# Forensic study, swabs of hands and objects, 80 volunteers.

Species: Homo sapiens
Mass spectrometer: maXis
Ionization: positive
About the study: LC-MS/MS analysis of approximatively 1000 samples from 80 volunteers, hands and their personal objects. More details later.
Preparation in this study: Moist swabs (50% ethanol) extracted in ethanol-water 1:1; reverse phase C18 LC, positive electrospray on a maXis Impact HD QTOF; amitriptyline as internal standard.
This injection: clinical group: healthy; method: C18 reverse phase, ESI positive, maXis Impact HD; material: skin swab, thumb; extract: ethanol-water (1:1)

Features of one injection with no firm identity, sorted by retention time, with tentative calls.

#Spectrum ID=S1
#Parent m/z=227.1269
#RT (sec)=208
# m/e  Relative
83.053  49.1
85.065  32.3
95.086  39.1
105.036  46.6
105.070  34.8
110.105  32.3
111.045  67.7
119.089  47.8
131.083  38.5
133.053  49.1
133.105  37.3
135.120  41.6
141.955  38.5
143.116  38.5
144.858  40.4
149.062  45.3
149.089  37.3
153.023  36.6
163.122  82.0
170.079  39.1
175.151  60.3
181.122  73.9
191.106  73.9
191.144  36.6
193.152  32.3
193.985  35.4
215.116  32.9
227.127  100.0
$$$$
Ion formula C12H19O4+; adduct and structure open. Some main peaks are unassigned, so the spectrum may be mixed.

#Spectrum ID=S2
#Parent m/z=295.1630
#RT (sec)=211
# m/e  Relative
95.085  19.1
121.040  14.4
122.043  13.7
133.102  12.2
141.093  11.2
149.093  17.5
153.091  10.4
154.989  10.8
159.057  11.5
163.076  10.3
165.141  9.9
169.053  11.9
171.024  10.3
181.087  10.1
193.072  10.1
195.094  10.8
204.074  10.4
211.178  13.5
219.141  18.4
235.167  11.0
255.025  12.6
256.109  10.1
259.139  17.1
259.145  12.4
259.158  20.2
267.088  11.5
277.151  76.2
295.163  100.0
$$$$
Ion formula probably C15H23N2O4+. A better scan would help confirm this.

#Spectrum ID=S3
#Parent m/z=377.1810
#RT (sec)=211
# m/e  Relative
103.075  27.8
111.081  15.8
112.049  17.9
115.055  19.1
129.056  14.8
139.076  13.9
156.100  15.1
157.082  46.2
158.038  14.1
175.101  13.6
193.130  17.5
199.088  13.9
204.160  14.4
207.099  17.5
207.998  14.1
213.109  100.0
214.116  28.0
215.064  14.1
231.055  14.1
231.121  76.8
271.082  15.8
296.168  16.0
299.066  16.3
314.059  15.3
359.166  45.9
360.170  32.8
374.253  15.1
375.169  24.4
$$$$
Small ions: 112.049 C4H6N3O+, 111.081 C7H11O+.

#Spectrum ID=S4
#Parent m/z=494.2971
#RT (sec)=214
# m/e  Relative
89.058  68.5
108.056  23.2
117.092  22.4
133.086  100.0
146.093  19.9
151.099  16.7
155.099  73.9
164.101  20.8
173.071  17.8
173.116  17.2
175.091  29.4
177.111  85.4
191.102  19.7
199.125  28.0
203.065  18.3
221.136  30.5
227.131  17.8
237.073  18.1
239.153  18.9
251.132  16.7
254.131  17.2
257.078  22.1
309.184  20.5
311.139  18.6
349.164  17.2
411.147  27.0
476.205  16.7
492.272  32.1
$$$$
Small ions: 133.086 C6H13O3+, 89.058 C4H9O2+. Commonly read as 133.086 (polyethylene glycol unit), 89.058 (polyethylene glycol unit), though other structures fit.

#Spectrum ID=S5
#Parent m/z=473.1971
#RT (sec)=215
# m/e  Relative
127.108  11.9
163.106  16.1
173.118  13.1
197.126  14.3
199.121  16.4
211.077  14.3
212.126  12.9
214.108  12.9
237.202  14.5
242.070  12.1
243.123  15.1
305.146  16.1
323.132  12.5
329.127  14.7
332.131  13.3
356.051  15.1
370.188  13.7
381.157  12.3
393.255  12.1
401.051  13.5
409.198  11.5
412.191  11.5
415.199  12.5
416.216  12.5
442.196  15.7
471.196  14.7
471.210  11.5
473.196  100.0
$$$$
Ion formula C20H34NaO11+; adduct and structure open. Another ion of the same compound would help confirm this. Some main peaks are unassigned, so the spectrum may be mixed.

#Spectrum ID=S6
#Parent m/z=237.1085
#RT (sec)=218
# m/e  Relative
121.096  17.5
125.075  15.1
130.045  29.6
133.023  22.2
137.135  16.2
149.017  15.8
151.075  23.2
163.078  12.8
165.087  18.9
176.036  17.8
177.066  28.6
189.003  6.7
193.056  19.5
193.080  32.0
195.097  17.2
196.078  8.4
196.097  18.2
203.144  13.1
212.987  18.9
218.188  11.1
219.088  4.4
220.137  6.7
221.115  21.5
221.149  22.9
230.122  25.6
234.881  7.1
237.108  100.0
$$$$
Ion formula C11H18NaO4+; adduct and structure open. Another ion of the same compound would help confirm this. Some main peaks are unassigned, so the spectrum may be mixed.

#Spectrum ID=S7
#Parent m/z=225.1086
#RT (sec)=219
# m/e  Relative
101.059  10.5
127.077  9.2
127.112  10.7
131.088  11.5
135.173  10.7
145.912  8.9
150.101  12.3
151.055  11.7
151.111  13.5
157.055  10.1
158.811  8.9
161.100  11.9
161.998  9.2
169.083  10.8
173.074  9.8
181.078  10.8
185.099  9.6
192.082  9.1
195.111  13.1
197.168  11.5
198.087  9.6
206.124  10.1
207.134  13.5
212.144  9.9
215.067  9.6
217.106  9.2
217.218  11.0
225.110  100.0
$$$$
Ion formula C10H18NaO4+; adduct and structure open. Another ion of the same compound would help confirm this.

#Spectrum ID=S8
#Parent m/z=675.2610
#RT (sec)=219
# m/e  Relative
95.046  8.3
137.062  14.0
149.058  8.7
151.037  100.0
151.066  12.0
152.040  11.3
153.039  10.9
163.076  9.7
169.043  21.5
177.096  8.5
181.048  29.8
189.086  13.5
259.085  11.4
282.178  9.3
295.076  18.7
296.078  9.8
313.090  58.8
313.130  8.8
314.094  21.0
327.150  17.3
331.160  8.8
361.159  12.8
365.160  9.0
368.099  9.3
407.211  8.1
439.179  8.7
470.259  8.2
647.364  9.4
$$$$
Ion formula probably C34H43O14+. A better scan would help confirm this. Some main peaks are unassigned, so the spectrum may be mixed.

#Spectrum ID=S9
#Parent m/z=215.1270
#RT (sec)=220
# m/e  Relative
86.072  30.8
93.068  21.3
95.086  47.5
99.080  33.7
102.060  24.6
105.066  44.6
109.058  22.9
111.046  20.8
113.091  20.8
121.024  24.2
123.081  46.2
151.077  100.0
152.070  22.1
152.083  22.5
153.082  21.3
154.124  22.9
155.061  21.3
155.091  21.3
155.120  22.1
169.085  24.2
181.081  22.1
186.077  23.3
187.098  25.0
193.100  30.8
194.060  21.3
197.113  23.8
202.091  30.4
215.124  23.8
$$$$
Ion formula probably C11H19O4+. Some main peaks are unassigned, so the spectrum may be mixed.

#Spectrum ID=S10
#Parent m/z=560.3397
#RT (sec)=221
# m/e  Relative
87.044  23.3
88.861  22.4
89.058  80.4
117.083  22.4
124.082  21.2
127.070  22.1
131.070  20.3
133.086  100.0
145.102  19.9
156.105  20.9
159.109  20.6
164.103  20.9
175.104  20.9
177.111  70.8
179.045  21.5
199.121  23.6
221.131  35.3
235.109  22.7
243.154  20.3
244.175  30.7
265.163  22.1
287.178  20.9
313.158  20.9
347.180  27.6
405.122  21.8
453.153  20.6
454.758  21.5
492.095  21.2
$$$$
Small ions: 145.102 C11H13+, 133.086 C6H13O3+, 89.058 C4H9O2+, 87.044 C4H7O2+. Commonly read as 133.086 (polyethylene glycol unit), 89.058 (polyethylene glycol unit), though other structures fit.

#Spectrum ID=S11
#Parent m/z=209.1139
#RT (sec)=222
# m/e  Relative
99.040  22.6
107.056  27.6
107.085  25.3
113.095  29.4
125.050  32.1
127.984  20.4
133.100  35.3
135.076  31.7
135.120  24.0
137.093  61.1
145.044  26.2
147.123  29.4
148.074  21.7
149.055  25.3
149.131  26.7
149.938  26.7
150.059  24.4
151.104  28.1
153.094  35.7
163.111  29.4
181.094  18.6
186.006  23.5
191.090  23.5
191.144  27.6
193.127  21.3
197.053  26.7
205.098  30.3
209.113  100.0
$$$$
Ion formula probably C10H18NaO3+. The call may need more than this one scan. Some main peaks are unassigned, so the spectrum may be mixed.

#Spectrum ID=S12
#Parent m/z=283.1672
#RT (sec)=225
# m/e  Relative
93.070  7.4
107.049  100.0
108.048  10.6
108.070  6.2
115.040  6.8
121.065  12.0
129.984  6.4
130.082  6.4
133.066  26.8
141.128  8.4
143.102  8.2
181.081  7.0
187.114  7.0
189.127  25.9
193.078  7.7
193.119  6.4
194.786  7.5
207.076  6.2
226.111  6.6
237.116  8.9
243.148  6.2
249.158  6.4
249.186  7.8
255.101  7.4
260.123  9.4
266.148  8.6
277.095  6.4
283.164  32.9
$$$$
Ion formula probably C19H23O2+.
Fragment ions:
  189.127 C13H17O+ (C6H6O lost)
  141.128 C9H17O+ (C10H6O lost)
  121.065 C8H9O+ (C11H14O lost)
  107.049 C7H7O+ (C12H16O lost)
  93.070 C7H9+ (C12H14O2 lost)

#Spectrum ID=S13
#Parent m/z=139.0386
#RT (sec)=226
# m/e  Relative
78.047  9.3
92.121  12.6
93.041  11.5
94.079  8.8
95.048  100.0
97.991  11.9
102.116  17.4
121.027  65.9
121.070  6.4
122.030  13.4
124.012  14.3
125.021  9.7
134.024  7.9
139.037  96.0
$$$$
Likely formula C7H6O3 ([M+H]+, ion C7H7O3+). A better scan would help confirm this.
Structure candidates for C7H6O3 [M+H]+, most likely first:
  3-hydroxybenzoic acid, O=C(O)c1cccc(O)c1, p=0.29
  4-Hydroxybenzoic acid, O=C(O)c1ccc(O)cc1, p=0.17
  not listed, p=0.54
Fragment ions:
  139.037 C7H7O3+ (precursor)
  121.027 C7H5O2+ (H2O lost)
  95.048 C6H7O+ (CO2 lost)

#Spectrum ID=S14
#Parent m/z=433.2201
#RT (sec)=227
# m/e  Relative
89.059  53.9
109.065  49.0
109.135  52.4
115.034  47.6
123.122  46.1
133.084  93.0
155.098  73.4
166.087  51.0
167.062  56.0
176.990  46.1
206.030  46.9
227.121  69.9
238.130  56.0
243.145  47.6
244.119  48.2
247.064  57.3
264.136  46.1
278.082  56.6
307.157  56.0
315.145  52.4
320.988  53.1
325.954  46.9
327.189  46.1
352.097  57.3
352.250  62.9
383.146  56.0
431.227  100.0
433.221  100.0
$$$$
Ion formula C24H33O7+; adduct and structure open. A better scan would help confirm this. Some main peaks are unassigned, so the spectrum may be mixed.

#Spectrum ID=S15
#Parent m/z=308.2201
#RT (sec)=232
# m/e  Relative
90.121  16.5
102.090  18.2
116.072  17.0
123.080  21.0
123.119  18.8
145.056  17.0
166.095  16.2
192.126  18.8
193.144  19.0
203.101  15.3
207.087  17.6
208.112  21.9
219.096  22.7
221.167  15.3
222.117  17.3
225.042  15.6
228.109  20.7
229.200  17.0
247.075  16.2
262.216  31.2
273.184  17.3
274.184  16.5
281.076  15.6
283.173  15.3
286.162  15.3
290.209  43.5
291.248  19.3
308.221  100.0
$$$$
Ion formula probably C18H30NO3+. Some main peaks are unassigned, so the spectrum may be mixed.

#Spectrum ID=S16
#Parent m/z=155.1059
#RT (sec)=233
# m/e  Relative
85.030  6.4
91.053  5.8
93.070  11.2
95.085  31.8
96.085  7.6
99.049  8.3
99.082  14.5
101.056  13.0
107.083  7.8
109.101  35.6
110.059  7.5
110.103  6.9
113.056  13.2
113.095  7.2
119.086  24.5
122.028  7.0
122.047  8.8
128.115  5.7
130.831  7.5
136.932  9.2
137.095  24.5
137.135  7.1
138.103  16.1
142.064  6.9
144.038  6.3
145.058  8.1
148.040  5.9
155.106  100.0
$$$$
Ion formula C9H15O2+; adduct and structure open.

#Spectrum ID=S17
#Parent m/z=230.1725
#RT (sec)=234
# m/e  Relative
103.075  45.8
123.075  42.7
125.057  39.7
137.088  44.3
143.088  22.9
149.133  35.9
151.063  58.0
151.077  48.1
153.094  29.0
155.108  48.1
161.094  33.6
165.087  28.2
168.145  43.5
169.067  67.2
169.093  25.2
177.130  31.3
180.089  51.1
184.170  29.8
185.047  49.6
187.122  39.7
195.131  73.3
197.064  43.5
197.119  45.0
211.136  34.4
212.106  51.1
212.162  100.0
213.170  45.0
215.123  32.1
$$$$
Ion formula C12H24NO3+; adduct and structure open. A better scan would help confirm this. Some main peaks are unassigned, so the spectrum may be mixed.

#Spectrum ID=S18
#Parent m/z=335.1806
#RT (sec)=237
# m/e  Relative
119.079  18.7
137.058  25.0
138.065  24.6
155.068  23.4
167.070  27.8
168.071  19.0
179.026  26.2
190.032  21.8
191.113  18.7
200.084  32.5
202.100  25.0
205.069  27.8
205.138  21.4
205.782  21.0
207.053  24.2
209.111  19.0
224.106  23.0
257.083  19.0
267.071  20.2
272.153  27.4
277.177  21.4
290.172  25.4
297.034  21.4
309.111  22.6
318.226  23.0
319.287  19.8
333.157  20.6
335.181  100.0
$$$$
Ion formula probably C17H28NaO5+. Another ion of the same compound would help confirm this. Some main peaks are unassigned, so the spectrum may be mixed.

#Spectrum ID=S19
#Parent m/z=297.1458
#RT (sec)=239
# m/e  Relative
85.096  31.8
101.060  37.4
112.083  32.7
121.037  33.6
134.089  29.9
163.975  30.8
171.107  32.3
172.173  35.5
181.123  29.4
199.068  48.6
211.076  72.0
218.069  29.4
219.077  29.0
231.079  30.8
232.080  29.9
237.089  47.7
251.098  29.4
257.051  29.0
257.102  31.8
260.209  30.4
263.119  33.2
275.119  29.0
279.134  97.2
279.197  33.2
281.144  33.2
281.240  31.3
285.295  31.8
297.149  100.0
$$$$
Ion formula probably C19H21O3+. A better scan would help confirm this. Some main peaks are unassigned, so the spectrum may be mixed.
